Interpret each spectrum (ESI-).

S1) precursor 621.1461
(85.0295, 100) = C4H5O2-
(129.0195, 42) = C5H5O4-
(223.0611, 29) = C11H11O5-
(149.0244, 26) = C8H5O3-
(173.0090, 17) = C6H5O6-
(164.0479, 16) = C9H8O3-•
(111.0088, 15) = C5H3O3-
(57.0345, 14) = C3H5O-
(147.0300, 11) = C5H7O5-
(191.0195, 8) = C6H7O7-
(205.0501, 7)
(190.0273, 6)
(353.0885, 5) = C16H17O9-
(397.0774, 5) = C17H17O11-
(83.0139, 5) = C4H3O2-
(291.0868, 5)
(121.0296, 4) = C7H5O2-
(71.0138, 4)
(59.0138, 3)
(55.0188, 3)
(208.0372, 3)
(70.0231, 2)
(96.9601, 2)
(175.0039, 2)
(86.0329, 2)
(165.0547, 2)
(193.0141, 2)
(415.0870, 2)
Best ion formula, uncertain: C28H29O16-. CE 27.5.

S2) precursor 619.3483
(59.0138, 100) = C2H3O2-
(137.0608, 52) = C8H9O2-
(277.2162, 3)
(119.0505, 2)
(61.9883, 2)
(106.0427, 1)
(138.0640, 1)
Best ion formula, uncertain: C34H51O10-. CE 27.5.

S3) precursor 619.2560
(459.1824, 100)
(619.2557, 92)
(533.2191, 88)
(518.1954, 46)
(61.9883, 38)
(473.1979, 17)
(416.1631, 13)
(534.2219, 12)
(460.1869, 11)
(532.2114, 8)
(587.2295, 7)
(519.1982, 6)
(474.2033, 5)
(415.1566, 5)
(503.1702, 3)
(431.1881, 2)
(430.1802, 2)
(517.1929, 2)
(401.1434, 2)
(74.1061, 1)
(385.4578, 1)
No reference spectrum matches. Tentative formulas, best first: C27H43N2O12S-, score 0.09. Neutral losses: C6H10O4 to 473.1979. CE 27.5.

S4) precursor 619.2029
(59.0138, 100) = C2H3O2-
(355.1183, 22)
(340.0953, 12) = C19H16O6-•
(121.0296, 5) = C7H5O2-
(61.9883, 3)
(87.0087, 2)
(356.1219, 2)
(88.9880, 2)
(191.0565, 1)
(135.0455, 1)
(163.0408, 1)
Best ion formula, uncertain: C30H35O14-. CE 27.5.

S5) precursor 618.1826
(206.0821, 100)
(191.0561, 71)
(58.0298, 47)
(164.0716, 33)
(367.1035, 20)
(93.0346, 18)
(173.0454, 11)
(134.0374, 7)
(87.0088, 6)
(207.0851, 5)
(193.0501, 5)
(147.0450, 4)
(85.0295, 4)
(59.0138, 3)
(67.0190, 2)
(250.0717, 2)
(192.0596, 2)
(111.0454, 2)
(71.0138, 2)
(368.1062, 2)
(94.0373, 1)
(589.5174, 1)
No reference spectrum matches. No formula scored well. Fragments with one fitting formula: 93.0346 C6H5O-, 87.0088 C3H3O3-, 58.0298 C2H4NO-. CE 27.5.

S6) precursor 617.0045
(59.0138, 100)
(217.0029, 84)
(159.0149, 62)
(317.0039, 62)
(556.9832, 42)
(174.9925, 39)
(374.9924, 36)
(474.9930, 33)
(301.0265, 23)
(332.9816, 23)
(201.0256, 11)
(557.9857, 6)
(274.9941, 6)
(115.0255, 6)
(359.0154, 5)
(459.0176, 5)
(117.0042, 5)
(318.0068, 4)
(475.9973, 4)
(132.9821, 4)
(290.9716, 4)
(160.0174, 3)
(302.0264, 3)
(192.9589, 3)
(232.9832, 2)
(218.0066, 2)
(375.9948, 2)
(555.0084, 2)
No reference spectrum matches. No formula scored well. Neutral losses: C2H4O2 to 556.9832. Fragments with one fitting formula: 59.0138 C2H3O2-. CE 27.5.

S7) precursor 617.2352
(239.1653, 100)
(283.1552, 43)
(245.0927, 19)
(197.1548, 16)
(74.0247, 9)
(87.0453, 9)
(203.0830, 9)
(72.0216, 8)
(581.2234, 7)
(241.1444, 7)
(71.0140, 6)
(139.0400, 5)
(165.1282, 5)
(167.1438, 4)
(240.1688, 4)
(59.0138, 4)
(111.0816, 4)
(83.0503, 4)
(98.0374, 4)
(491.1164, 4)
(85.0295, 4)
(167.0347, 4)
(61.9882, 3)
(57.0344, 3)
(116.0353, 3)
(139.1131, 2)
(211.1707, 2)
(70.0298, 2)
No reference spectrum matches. No formula scored well. Fragments with one fitting formula: 139.0400 C7H7O3-, 87.0453 C4H7O2-, 74.0247 C2H4NO2-, 71.0140 C3H3O2-. CE 27.5.

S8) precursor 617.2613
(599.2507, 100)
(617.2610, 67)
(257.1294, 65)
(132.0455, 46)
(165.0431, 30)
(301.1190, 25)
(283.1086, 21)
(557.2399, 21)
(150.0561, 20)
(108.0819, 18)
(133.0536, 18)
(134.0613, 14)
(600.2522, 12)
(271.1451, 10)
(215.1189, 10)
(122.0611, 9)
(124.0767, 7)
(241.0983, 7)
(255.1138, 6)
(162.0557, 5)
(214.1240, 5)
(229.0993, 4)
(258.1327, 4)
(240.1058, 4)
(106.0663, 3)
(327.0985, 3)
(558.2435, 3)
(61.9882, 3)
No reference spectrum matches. No formula scored well. Neutral losses: H2O to 599.2507, C2H4O2 to 557.2399. Fragments with one fitting formula: 124.0767 C7H10NO-, 122.0611 C7H8NO-, 108.0819 C7H10N-. CE 27.5.

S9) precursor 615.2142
(59.0138, 100) = C2H3O2-
(221.1032, 25) = C9H17O6-
(263.1137, 13) = C11H19O7-
(101.0244, 10) = C4H5O3-
(96.9602, 8)
(71.0138, 7) = C3H3O2-
(85.0295, 6) = C4H5O2-
(96.9697, 4)
(73.0295, 4) = C3H5O2-
(161.0456, 4) = C6H9O5-
(113.0244, 4)
(289.0718, 3)
(78.9593, 3)
(137.0245, 2)
(243.1228, 2)
(89.0245, 2)
(83.0140, 2)
(163.0034, 1)
(95.0136, 1)
(191.0567, 1)
(99.0091, 1)
(125.0242, 1)
(136.0953, 1)
(255.0295, 1)
(269.0456, 1)
(55.0188, 1)
C24H39O18-; most likely C23H38O16 as [M+HCOO]-. No structure assigned. CE 27.5.

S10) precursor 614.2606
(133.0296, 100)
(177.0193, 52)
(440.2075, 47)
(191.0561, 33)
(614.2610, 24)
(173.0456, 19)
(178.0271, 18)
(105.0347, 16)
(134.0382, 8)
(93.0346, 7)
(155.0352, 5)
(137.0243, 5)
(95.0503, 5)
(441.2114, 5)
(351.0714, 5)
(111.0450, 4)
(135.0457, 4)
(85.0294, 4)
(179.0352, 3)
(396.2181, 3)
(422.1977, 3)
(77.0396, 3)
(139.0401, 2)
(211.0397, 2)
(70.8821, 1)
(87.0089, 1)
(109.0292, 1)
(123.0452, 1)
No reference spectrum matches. Tentative formulas, best first: C32H40NO11-, score 0.76. If right, neutral C32H41NO11, [M-H]-. If C32H40NO11-: fragments: 440.2075 C25H30NO6-, 191.0561 C7H11O6-, 177.0193 C9H5O4-, 173.0456 C7H9O5-, 155.0352 C7H7O4-, 137.0243 C7H5O3-, 135.0457 C8H7O2-, 133.0296 C8H5O2-, 111.0450 C6H7O2-, 105.0347 C7H5O-, 95.0503 C6H7O-, 93.0346 C6H5O-. CE 27.5.

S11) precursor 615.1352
(191.0561, 100) = C7H11O6-
(173.0454, 93) = C7H9O5-
(233.0665, 83) = C9H13O7-
(395.0982, 53) = C18H19O10-
(135.0453, 53) = C8H7O2-
(179.0349, 39) = C9H7O4-
(93.0346, 36) = C6H5O-
(353.0877, 35) = C16H17O9-
(59.0138, 34) = C2H3O2-
(367.1029, 32)
(134.0374, 25) = C8H6O2-•
(193.0506, 20) = C10H9O4-
(409.1143, 20) = C19H21O10-
(96.9601, 17)
(161.0245, 16) = C9H5O3-
(137.0245, 15) = C7H5O3-
(85.0295, 14) = C4H5O2-
(61.9883, 11)
(155.0348, 10) = C7H7O4-
(71.0138, 9) = C3H3O2-
(111.0452, 7) = C6H7O2-
(87.0087, 7) = C3H3O3-
(349.0919, 6)
(579.3024, 6)
(160.0164, 5)
(67.0188, 5) = C4H3O-
(291.1245, 5) = C16H19O5-
(175.0403, 5) = C10H7O3-
Best ion formula, uncertain: C29H27O15-. CE 27.5.

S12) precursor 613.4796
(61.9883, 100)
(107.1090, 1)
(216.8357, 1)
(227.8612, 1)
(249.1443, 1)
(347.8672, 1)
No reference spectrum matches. Tentative formulas, best first: C34H65N2O7-, score 0.58. CE 27.5.

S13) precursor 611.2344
(179.0713, 100) = C10H11O3-
(146.0373, 43) = C9H6O2-•
(164.0479, 31) = C9H8O3-•
(161.0607, 15) = C10H9O2-
(59.0138, 12) = C2H3O2-
(180.0746, 4)
(61.9882, 2)
(71.0137, 2)
(89.0246, 2)
(135.0454, 1)
(145.0296, 1)
(147.0430, 1)
(165.0514, 1)
(300.0281, 1)
(337.0722, 1)
(163.0403, 1)
C29H39O14-; most likely C28H38O12 as [M+HCOO]-. No structure assigned. CE 27.5.

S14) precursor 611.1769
(611.1766, 100) = precursor
(135.0452, 57) = C8H7O2-
(145.0296, 43) = C9H5O2-
(123.0453, 40) = C7H7O2-
(475.1242, 21) = C23H23O11-
(179.0348, 20) = C9H7O4-
(149.0244, 16) = C8H5O3-
(167.0349, 10) = C8H7O4-
(285.0763, 9)
(117.0347, 8) = C8H5O-
(163.0398, 7) = C9H7O3-
(119.0501, 5) = C8H7O-
(307.0829, 5) = C15H15O7-
(487.1239, 5)
(239.0709, 5)
(93.0345, 4) = C6H5O-
(281.0828, 4) = C17H13O4-
(79.0553, 4) = C6H7-
(105.0347, 4) = C7H5O-
(241.0866, 3)
(81.0347, 3) = C5H5O-
(59.0137, 2) = C2H3O2-
(61.9881, 2)
(476.1277, 2)
(136.0484, 1)
(85.0294, 1)
(122.0370, 1)
(71.0138, 1)
C31H31O13-; most likely C31H32O13 as [M-H]-. No structure assigned. CE 27.5.

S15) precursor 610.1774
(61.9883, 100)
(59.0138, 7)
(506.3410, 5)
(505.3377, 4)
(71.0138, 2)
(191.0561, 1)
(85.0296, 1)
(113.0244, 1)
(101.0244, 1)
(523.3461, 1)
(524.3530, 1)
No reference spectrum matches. Tentative formulas, best first: C27H32NO15-, score 0.76; C20H37NO18P-, score 0.20. Fragments with one fitting formula: 59.0138 C2H3O2-. CE 27.5.

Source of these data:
Study organism: Zanthoxylum armatum
MS platform: Q Exactive
Study: Reference metabolome of Zanthoxylum armatum, several tissues, redundant spectra removed
